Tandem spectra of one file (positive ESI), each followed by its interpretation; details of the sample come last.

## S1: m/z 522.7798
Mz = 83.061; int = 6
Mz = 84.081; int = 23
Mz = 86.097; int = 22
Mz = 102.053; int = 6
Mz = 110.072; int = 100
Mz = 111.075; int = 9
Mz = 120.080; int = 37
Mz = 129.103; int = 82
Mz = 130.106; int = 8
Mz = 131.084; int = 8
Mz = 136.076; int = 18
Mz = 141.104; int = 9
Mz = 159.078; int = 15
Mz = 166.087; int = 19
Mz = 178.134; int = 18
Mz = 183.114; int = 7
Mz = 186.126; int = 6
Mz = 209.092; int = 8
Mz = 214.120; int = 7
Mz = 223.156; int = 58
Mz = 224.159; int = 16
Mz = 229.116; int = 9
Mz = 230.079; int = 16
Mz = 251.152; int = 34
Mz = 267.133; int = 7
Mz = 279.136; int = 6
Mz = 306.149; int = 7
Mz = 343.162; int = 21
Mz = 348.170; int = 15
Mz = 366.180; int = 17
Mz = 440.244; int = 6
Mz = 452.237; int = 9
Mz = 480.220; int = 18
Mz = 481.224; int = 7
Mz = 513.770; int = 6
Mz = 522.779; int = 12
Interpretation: Small ions: 141.104 C7H13N2O+, 102.053 C4H8NO2+, 86.097 C5H12N+, 84.081 C5H10N+, 83.061 C4H7N2+. Commonly read as 86.097 (leucine or isoleucine immonium), 84.081 (lysine or pipecolate immonium), though other structures fit. Observed at 4.0 min.

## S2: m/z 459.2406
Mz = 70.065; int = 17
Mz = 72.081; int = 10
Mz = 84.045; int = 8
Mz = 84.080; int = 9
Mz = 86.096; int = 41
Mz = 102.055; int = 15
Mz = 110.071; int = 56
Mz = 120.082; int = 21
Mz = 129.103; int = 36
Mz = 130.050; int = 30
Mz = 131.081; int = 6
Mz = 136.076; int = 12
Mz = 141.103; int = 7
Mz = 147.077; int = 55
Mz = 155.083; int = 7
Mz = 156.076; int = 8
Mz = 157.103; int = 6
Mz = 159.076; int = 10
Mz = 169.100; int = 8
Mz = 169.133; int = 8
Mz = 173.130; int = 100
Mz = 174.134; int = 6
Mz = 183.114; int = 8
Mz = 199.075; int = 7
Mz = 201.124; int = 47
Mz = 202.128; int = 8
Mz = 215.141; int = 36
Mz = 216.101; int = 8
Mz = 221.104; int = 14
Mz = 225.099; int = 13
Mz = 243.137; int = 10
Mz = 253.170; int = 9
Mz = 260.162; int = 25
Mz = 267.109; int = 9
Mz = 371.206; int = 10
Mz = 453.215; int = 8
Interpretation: Small ions: 102.055 C4H8NO2+, 86.096 C5H12N+, 84.080 C5H10N+, 84.045 C4H6NO+, 72.081 C4H10N+, 70.065 C4H8N+. Commonly read as 86.096 (leucine or isoleucine immonium), 70.065 (proline immonium), though other structures fit. Observed at 4.0 min.

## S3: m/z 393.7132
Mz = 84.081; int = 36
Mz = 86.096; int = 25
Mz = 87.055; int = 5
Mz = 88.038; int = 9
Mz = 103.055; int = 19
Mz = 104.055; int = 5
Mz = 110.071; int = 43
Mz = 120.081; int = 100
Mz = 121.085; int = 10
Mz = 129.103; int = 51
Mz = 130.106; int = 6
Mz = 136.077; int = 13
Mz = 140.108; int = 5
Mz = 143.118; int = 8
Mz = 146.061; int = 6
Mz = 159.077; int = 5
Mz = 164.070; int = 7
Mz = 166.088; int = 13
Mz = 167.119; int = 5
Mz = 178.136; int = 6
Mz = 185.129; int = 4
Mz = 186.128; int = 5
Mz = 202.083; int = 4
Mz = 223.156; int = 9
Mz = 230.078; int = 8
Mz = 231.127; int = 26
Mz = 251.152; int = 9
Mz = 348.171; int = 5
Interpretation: Small ions: 88.038 C3H6NO2+, 86.096 C5H12N+, 84.081 C5H10N+. Commonly read as 86.096 (leucine or isoleucine immonium), 84.081 (lysine or pipecolate immonium), though other structures fit. Observed at 4.2 min.

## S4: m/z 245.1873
Mz = 69.070; int = 15; assignment = C5H9+
Mz = 70.066; int = 9; assignment = C4H8N+
Mz = 84.081; int = 8; assignment = C5H10N+
Mz = 86.096; int = 100; assignment = C5H12N+
Mz = 120.081; int = 18; assignment = C8H10N+
Mz = 136.077; int = 7
Interpretation: Tentatively H-Leu-Ile-OH, CCC(C)C(NC(=O)C(N)CC(C)C)C(=O)O or a related isomer (C12H24N2O3, [M+H]+). Likely class: Carboxylic acids and derivatives. (p = 0.56). Observed at 3.8 min.

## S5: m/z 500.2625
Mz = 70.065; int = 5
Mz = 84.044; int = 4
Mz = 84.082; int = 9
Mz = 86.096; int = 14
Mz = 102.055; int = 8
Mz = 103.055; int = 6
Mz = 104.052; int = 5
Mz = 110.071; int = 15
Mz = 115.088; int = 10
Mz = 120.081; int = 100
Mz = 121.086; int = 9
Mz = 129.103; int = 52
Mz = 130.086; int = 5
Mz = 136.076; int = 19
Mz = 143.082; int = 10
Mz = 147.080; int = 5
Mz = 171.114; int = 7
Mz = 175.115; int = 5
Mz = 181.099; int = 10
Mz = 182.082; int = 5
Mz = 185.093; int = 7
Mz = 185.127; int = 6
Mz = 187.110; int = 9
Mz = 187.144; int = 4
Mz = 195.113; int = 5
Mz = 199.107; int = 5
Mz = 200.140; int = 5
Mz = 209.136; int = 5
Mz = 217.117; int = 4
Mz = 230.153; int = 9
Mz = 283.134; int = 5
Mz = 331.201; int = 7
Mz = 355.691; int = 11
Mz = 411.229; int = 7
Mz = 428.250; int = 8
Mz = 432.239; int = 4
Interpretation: Small ions: 115.088 C5H11N2O+, 102.055 C4H8NO2+, 86.096 C5H12N+, 84.082 C5H10N+. Observed at 4.0 min.

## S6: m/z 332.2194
Mz = 72.081; int = 10; assignment = C4H10N+
Mz = 74.060; int = 7; assignment = C3H8NO+
Mz = 86.096; int = 5; assignment = C5H12N+
Mz = 101.071; int = 12; assignment = C4H9N2O+
Mz = 128.107; int = 22; assignment = C7H14NO+
Mz = 129.103; int = 10; assignment = C6H13N2O+
Mz = 173.129; int = 100; assignment = C8H17N2O2+
Mz = 174.132; int = 9
Interpretation: Ion C15H30N3O5+, likely [M+H]+ of C15H29N3O5; structure open. Likely class: Carboxylic acids and derivatives. (p = 0.99). Observed at 3.7 min.
Structure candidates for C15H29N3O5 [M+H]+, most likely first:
- 19% Thr-Val-Ile, CCC(C)C(NC(=O)C(NC(=O)C(N)C(C)O)C(C)C)C(=O)O
- 17% Thr-Val-Leu, CC(C)CC(NC(=O)C(NC(=O)C(N)C(C)O)C(C)C)C(=O)O
- 64% none of these

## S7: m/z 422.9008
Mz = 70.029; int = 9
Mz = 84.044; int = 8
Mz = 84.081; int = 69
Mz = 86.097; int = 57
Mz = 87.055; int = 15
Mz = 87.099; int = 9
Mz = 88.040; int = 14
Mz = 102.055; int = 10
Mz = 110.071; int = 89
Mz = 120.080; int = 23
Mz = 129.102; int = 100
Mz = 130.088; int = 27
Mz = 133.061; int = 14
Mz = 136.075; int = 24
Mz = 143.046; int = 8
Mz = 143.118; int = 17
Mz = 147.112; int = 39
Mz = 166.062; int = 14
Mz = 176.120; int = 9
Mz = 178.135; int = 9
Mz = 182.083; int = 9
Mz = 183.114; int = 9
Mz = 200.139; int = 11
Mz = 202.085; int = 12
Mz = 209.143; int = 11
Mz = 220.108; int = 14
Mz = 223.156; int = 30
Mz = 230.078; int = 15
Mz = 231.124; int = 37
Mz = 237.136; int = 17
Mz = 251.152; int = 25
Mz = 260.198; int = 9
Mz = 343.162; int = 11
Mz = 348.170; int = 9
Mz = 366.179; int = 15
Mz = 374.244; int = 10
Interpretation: Small ions: 102.055 C4H8NO2+, 88.040 C3H6NO2+, 87.055 C3H7N2O+, 86.097 C5H12N+, 84.081 C5H10N+, 70.029 C3H4NO+. Commonly read as 84.081 (lysine or pipecolate immonium), though other structures fit. Observed at 3.7 min.

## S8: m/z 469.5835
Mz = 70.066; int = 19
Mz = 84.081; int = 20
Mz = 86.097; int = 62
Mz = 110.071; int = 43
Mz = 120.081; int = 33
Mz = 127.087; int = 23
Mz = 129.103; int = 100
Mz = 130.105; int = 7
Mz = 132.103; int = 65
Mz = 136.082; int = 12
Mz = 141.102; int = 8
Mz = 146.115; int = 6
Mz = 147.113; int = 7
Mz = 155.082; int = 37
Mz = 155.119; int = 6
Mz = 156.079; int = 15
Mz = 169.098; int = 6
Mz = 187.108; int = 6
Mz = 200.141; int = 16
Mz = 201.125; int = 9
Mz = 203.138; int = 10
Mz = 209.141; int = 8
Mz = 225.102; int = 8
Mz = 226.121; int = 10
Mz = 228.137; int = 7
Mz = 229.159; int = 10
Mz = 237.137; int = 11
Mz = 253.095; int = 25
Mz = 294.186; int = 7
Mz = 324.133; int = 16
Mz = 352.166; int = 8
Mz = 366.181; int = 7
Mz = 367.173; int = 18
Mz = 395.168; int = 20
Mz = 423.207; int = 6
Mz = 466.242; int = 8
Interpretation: Small ions: 86.097 C5H12N+, 84.081 C5H10N+, 70.066 C4H8N+. Commonly read as 86.097 (leucine or isoleucine immonium), 84.081 (lysine or pipecolate immonium), 70.066 (proline immonium), though other structures fit. Observed at 4.2 min.

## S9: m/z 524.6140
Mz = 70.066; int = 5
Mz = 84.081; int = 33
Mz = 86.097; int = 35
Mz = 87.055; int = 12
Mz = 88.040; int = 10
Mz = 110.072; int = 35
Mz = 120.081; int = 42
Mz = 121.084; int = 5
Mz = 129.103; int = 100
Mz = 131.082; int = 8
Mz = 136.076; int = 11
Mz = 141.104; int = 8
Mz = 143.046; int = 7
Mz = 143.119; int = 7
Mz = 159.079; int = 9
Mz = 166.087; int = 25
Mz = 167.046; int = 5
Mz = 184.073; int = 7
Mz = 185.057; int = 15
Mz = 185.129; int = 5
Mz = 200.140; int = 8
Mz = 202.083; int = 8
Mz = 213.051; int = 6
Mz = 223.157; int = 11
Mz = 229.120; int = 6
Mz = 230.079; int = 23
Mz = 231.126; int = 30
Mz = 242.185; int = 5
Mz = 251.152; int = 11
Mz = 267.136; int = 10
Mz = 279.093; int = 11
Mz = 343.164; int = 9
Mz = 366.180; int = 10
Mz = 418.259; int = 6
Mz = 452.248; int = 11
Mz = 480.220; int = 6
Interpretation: Small ions: 141.104 C7H13N2O+, 88.040 C3H6NO2+, 87.055 C3H7N2O+, 86.097 C5H12N+, 84.081 C5H10N+, 70.066 C4H8N+. Commonly read as 84.081 (lysine or pipecolate immonium), though other structures fit. Observed at 4.2 min.

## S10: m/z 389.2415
Mz = 84.080; int = 8; assignment = C5H10N+
Mz = 86.096; int = 53; assignment = C5H12N+
Mz = 110.071; int = 11; assignment = C5H8N3+
Mz = 120.082; int = 15; assignment = C8H10N+
Mz = 128.108; int = 4; assignment = C7H14NO+
Mz = 129.103; int = 26; assignment = C6H13N2O+
Mz = 136.075; int = 8; assignment = C8H10NO+
Mz = 159.093; int = 4; assignment = C10H11N2+
Mz = 166.086; int = 4; assignment = C9H12NO2+
Mz = 173.129; int = 100; assignment = C8H17N2O2+
Mz = 174.131; int = 8
Mz = 188.075; int = 4
Mz = 189.125; int = 17
Mz = 199.182; int = 5; assignment = C11H23N2O+
Mz = 201.125; int = 20
Interpretation: Ion C17H33N4O6+, likely [M+H]+ of C17H32N4O6; structure open. Likely class: Polypeptides. (p = 0.90). Observed at 4.1 min.
Structure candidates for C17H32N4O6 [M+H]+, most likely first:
- 12% CC(C)CC(NC(=O)C(N)CO)C(=O)NC(CC(C)C)C(=O)NCC(=O)O (in silico)
- 3% CCC(C)C(NC(=O)C(N)CO)C(=O)NC(CC(C)C)C(=O)NCC(=O)O (in silico)
- 85% none of these

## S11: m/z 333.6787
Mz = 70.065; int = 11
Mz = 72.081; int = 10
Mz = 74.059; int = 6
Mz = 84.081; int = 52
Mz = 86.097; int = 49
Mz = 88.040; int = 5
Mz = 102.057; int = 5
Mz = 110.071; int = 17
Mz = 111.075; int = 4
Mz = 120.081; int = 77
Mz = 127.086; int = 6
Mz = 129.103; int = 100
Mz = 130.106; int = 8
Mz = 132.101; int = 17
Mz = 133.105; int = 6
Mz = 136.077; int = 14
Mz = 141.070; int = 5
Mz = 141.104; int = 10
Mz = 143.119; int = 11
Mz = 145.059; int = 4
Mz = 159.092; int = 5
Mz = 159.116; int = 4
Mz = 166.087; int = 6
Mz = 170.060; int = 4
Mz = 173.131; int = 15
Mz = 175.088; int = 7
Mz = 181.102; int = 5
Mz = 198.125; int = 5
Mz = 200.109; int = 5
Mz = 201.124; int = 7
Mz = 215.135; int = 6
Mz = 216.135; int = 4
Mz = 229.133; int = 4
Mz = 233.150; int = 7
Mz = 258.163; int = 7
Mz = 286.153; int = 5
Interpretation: Small ions: 88.040 C3H6NO2+, 86.097 C5H12N+, 84.081 C5H10N+, 74.059 C3H8NO+, 72.081 C4H10N+, 70.065 C4H8N+. Commonly read as 86.097 (leucine or isoleucine immonium), 84.081 (lysine or pipecolate immonium), though other structures fit. Observed at 4.0 min.

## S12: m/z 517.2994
Mz = 70.065; int = 8; assignment = C4H8N+
Mz = 72.081; int = 8; assignment = C4H10N+
Mz = 84.081; int = 6; assignment = C5H10N+
Mz = 86.096; int = 18; assignment = C5H12N+
Mz = 110.072; int = 15; assignment = C5H8N3+
Mz = 120.082; int = 13; assignment = C8H10N+
Mz = 129.103; int = 100; assignment = C6H13N2O+
Mz = 130.106; int = 7
Mz = 131.081; int = 29; assignment = C5H11N2O2+
Mz = 132.102; int = 19; assignment = C6H14NO2+
Mz = 136.075; int = 9; assignment = C8H10NO+
Mz = 141.068; int = 12; assignment = C6H9N2O2+
Mz = 155.118; int = 8; assignment = C8H15N2O+
Mz = 157.098; int = 81; assignment = C7H13N2O2+
Mz = 158.098; int = 8
Mz = 159.077; int = 47; assignment = C6H11N2O3+
Mz = 183.113; int = 14; assignment = C9H15N2O2+
Mz = 187.110; int = 7
Mz = 201.125; int = 6
Mz = 203.101; int = 7
Mz = 203.139; int = 27; assignment = C9H19N2O3+
Mz = 212.105; int = 18
Mz = 216.099; int = 10
Mz = 228.135; int = 33; assignment = C10H18N3O3+
Mz = 230.114; int = 8; assignment = C9H16N3O4+
Mz = 254.150; int = 8; assignment = C12H20N3O3+
Mz = 269.125; int = 6
Mz = 270.146; int = 10
Mz = 287.135; int = 9; assignment = C11H19N4O5+
Mz = 290.173; int = 17
Mz = 297.157; int = 23
Mz = 315.168; int = 15; assignment = C13H23N4O5+
Mz = 340.197; int = 6
Mz = 343.200; int = 7
Mz = 358.211; int = 8
Mz = 368.195; int = 9
Interpretation: Tentative composition C22H41N6O8+. (p = 0.66). Observed at 4.0 min.

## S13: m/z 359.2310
Mz = 72.081; int = 5; assignment = C4H10N+
Mz = 84.080; int = 17; assignment = C5H10N+
Mz = 86.097; int = 86; assignment = C5H12N+
Mz = 87.056; int = 13; assignment = C3H7N2O+
Mz = 96.080; int = 7; assignment = C6H10N+
Mz = 98.025; int = 6; assignment = C4H4NO2+
Mz = 104.053; int = 7
Mz = 110.022; int = 8
Mz = 110.072; int = 20; assignment = C5H8N3+
Mz = 112.113; int = 10; assignment = C7H14N+
Mz = 113.106; int = 15; assignment = C6H13N2+
Mz = 120.081; int = 14; assignment = C8H10N+
Mz = 129.102; int = 33; assignment = C6H13N2O+
Mz = 132.102; int = 21; assignment = C6H14NO2+
Mz = 138.092; int = 26; assignment = C8H12NO+
Mz = 141.103; int = 49; assignment = C7H13N2O+
Mz = 155.079; int = 5
Mz = 155.119; int = 71; assignment = C8H15N2O+
Mz = 156.078; int = 7
Mz = 156.103; int = 23; assignment = C8H14NO2+
Mz = 166.087; int = 24; assignment = C9H12NO2+
Mz = 167.091; int = 8
Mz = 171.115; int = 11
Mz = 173.132; int = 6; assignment = C13H17+
Mz = 183.114; int = 49
Mz = 183.144; int = 6
Mz = 184.099; int = 8
Mz = 200.141; int = 100
Mz = 201.126; int = 40; assignment = C14H17O+
Mz = 203.118; int = 7
Mz = 210.129; int = 6; assignment = C15H16N+
Mz = 212.095; int = 7
Mz = 247.132; int = 6
Mz = 263.142; int = 11
Mz = 283.171; int = 10
Mz = 325.177; int = 11
Interpretation: Ion C16H31N4O5+, likely [M+H]+ of C16H30N4O5; structure open. Likely class: Polypeptides. (p = 0.94). Observed at 4.2 min.
Structure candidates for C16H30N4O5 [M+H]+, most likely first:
- 30% Asn-Leu-Leu, CC(C)CC(NC(=O)C(CC(C)C)NC(=O)C(N)CC(N)=O)C(=O)O
- 70% none of these

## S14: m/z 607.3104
Mz = 70.066; int = 7; assignment = C4H8N+
Mz = 86.097; int = 10; assignment = C5H12N+
Mz = 120.081; int = 56; assignment = C8H10N+
Mz = 121.085; int = 5
Mz = 129.103; int = 12; assignment = C6H13N2O+
Mz = 136.076; int = 7; assignment = C8H10NO+
Mz = 143.082; int = 7; assignment = C6H11N2O2+
Mz = 171.113; int = 24; assignment = C8H15N2O2+
Mz = 199.109; int = 40
Mz = 200.111; int = 8
Mz = 201.124; int = 5; assignment = C9H17N2O3+
Mz = 203.104; int = 7
Mz = 217.132; int = 8
Mz = 221.114; int = 22
Mz = 231.097; int = 5
Mz = 240.135; int = 5
Mz = 245.130; int = 8
Mz = 279.134; int = 5
Mz = 282.145; int = 10
Mz = 290.153; int = 6
Mz = 300.156; int = 10
Mz = 318.168; int = 100
Mz = 319.172; int = 13
Mz = 346.179; int = 4
Mz = 387.203; int = 5
Mz = 465.234; int = 16
Interpretation: Ion C28H43N6O9+, likely [M+H]+ of C28H42N6O9; structure open. (p = 0.84). Observed at 4.0 min.
Structure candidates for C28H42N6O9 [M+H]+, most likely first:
- 18% CC(N)C(=O)NC(C)C(=O)NC(Cc1ccccc1)C(=O)N1CCCC1C(=O)NC(C(=O)NC(C(=O)O)C(C)O)C(C)O (in silico)
- 82% none of these

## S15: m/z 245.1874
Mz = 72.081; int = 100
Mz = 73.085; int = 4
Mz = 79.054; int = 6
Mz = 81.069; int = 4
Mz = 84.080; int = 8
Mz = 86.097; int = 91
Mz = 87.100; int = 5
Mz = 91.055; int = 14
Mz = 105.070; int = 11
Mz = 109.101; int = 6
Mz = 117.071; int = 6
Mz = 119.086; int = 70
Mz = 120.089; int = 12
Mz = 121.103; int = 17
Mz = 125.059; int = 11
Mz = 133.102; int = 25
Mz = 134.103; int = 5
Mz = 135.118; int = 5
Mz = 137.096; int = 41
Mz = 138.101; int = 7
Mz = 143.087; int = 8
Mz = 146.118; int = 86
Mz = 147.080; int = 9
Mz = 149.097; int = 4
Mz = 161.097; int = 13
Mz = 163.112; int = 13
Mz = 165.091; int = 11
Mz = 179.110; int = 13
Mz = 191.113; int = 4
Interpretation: Small ions: 135.118 C10H15+, 86.097 C5H12N+, 84.080 C5H10N+, 72.081 C4H10N+. Commonly read as 86.097 (leucine or isoleucine immonium), though other structures fit. Tentative formulas, best first: C12H25N2O3+, score 0.14. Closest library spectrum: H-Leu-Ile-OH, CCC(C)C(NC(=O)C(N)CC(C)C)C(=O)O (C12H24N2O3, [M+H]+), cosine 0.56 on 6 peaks; too weak to name it. Observed at 4.2 min.

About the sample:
Species: Rattus norvegicus
Instrument: impact
Material: cecal content
Method: C18 reversed-phase UHPLC, positive mode, Bruker maXis Impact
